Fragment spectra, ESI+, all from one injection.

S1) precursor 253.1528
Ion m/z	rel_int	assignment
84.0441	0.66	C4H6NO+
84.0812	0.16	C5H10N+
86.0958	0.27	C5H12N+
96.0452	0.11	C5H6NO+
110.0704	1.00
113.0695	0.11
120.0793	0.17	C6H11NNa+
129.1019	0.11	C6H13N2O+
142.0679	0.10
157.1318	0.16
167.0956	0.10
175.1156	0.09
180.0727	0.10
227.1132	0.19
C11H22N2NaO3+; most likely C11H22N2O3 as [M+Na]+. No structure assigned. Likely class: Carboxylic acids and derivatives. This ion alone may not settle the call. Retention time: 93 s.

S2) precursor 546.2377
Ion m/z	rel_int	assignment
137.0784	0.09
157.0981	0.28	C7H13N2O2+
185.0975	0.29
187.1106	0.24
188.1139	0.11
204.1090	0.10	C6H14N5O3+
235.0919	0.46	C8H15N2O6+
242.1506	0.12	C11H20N3O3+
297.0660	0.09
302.1023	0.12
303.1160	0.10
331.1223	0.11	C11H23O11+
332.1448	1.00	C13H22N3O7+
333.1450	0.17	C17H21N2O5+
Ion formula probably C22H36N5O11+. A better scan would help confirm this. Retention time: 94 s.

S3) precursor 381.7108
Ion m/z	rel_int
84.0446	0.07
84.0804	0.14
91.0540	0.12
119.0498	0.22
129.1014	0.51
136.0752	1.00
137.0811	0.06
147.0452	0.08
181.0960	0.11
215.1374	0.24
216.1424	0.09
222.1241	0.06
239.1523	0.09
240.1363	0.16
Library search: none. Formula: undetermined. Low-mass fragments fit 91.0540 C7H7+, 84.0804 C5H10N+, 84.0446 C4H6NO+. Retention time: 96 s.

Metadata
Acquired on: maXis
Time: 72 h anaerobic incubation
Strain: Bacteroides finegoldii CL09T03C10
Method: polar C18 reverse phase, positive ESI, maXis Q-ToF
Extract: methanol
Run type: medium control
Medium: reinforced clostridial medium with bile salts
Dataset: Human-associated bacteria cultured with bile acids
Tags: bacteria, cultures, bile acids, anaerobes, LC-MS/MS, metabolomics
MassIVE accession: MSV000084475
